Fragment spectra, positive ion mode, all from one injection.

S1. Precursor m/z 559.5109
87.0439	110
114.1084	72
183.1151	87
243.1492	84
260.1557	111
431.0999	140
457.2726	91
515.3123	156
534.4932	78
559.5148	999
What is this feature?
Best ion formula, uncertain: C34H68N2NaO2+. Another ion of the same compound would help confirm this. tR 5.3 min.

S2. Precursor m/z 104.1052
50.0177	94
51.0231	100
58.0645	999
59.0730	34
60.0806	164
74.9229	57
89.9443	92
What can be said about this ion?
Best ion formula, uncertain: C5H14NO+. tR 5.3 min.

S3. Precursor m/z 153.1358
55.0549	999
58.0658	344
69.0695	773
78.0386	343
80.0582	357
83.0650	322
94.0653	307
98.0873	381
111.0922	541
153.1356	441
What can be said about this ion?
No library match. Formula: undetermined. Small ions: 58.0658 C3H8N+. tR 5.3 min.

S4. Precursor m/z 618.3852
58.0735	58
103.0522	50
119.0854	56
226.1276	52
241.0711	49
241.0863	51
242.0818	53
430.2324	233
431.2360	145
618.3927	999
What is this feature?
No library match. Formula: undetermined. Small ions: 119.0854 C9H11+. tR 5.4 min.

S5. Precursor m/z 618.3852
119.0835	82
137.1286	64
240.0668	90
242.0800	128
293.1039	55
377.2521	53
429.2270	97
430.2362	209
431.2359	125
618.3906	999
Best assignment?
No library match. Formula: undetermined. tR 5.4 min.

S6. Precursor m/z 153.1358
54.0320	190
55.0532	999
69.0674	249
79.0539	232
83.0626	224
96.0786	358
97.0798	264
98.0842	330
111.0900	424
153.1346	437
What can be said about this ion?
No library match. Formula: undetermined. Mass differences fit C3H6 to 111.0900. Small ions: 55.0532 C4H7+. tR 5.4 min.

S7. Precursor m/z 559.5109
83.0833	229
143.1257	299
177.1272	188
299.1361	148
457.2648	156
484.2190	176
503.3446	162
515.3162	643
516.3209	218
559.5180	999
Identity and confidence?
Composition C34H68N2NaO2+; not identified further. Another ion of the same compound would help confirm this. tR 5.5 min.

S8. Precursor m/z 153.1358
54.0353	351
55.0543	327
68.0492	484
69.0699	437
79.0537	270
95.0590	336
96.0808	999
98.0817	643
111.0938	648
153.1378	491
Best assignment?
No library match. Formula: undetermined. tR 5.5 min.

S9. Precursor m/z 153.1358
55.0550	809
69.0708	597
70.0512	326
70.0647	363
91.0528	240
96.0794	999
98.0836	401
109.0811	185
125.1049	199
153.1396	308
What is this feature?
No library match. Formula: undetermined. Mass differences fit C2H4 to 125.1049. tR 5.6 min.

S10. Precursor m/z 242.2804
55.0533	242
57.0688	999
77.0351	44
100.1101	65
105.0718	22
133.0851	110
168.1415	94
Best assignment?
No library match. Formula: undetermined. tR 5.6 min.

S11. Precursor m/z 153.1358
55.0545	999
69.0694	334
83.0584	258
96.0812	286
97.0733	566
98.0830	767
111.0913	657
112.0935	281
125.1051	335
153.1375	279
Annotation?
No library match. Formula: undetermined. Mass differences fit C2H4 to 125.1051, C4H8 to 97.0733. tR 5.6 min.

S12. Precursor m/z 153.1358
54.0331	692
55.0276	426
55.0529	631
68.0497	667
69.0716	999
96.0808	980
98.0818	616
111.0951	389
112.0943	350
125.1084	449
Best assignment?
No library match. Formula: undetermined. Small ions: 55.0529 C4H7+, 55.0276 C2H3N2+. tR 5.7 min.

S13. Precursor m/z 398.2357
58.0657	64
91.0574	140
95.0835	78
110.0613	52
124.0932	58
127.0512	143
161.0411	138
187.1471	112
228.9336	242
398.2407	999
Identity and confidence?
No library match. Formula: undetermined. Small ions: 110.0613 C6H8NO+, 58.0657 C3H8N+. tR 5.7 min.

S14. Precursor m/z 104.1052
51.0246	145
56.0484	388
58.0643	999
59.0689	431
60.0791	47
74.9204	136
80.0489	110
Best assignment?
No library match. Formula: undetermined. Mass differences fit C2H6O to 58.0643. Small ions: 58.0643 C3H8N+. tR 5.7 min.

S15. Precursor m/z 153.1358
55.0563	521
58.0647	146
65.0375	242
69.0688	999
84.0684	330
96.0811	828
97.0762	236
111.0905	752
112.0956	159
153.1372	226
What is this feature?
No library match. Formula: undetermined. Small ions: 69.0688 C5H9+, 58.0647 C3H8N+. tR 5.7 min.

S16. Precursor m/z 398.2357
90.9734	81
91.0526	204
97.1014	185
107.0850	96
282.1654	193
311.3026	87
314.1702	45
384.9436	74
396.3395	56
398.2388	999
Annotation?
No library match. Ranked ion formulas (unconfirmed): C21H36NO4S+ (66% of fragment height). Small ions: 97.1014 C7H13+. tR 5.7 min.

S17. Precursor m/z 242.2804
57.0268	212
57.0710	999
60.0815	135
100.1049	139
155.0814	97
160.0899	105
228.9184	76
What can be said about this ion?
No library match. Formula: undetermined. tR 5.8 min.

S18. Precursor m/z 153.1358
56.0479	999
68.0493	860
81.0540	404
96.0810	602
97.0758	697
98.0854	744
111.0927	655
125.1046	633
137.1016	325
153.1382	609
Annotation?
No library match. Formula: undetermined. Mass differences fit C2H4 to 125.1046. Small ions: 56.0479 C3H6N+. tR 5.8 min.

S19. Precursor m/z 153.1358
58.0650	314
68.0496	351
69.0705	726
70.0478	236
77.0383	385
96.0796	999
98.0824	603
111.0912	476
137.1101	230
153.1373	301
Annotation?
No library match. Formula: undetermined. Small ions: 58.0650 C3H8N+. tR 5.9 min.

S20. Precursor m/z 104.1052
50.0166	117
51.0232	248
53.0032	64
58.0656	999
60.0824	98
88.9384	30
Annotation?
Best ion formula, uncertain: C5H14NO+. tR 5.9 min.

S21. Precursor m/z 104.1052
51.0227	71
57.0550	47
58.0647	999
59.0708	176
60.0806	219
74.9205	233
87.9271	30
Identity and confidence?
Best ion formula, uncertain: C5H14NO+. tR 6.0 min.

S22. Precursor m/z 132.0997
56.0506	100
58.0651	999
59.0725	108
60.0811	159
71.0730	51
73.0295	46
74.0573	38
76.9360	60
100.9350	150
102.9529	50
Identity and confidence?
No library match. Formula: undetermined. Small ions: 60.0811 C3H10N+, 58.0651 C3H8N+. tR 6.1 min.

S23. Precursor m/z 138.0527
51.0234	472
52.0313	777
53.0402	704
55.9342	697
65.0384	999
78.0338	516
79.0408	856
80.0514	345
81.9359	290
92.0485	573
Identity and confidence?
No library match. Formula: undetermined. Mass differences fit CH2O2 to 92.0485. tR 6.1 min.

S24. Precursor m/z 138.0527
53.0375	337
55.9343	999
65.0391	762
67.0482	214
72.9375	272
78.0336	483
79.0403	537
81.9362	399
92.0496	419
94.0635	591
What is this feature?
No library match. Formula: undetermined. Mass differences fit CO2 to 94.0635. tR 6.1 min.

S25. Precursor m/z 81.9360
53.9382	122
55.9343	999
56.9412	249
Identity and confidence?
Reads as inorganic or metal-containing ion. tR 6.1 min.

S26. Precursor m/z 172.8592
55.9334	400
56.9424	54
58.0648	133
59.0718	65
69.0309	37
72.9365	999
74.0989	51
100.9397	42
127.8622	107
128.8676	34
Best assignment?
Reads as inorganic or metal-containing ion. tR 6.1 min.

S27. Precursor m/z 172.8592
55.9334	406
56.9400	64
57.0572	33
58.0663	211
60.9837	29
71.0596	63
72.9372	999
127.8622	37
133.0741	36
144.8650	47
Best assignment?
Reads as inorganic or metal-containing ion. tR 6.1 min.

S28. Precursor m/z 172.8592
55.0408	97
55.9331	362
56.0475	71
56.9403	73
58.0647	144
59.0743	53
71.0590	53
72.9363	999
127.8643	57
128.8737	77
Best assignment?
Reads as inorganic or metal-containing ion. tR 6.1 min.

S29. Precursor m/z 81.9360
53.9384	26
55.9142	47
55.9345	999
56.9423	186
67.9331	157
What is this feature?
Reads as inorganic or metal-containing ion. tR 6.2 min.

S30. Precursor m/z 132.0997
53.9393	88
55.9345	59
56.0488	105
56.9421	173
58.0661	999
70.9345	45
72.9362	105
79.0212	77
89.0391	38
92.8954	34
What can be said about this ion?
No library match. Formula: undetermined. Small ions: 58.0661 C3H8N+, 56.0488 C3H6N+. tR 6.2 min.

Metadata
Organism listed for the study: Marine sponges, algae and tunicates
Study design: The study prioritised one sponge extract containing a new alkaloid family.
Sample: material: marine sponge n-BuOH extract; method: UPLC-QTOF MS/MS, Agilent 6545; extract: n-BuOH partition of EtOH extract
Title: Marine Specimens Lab
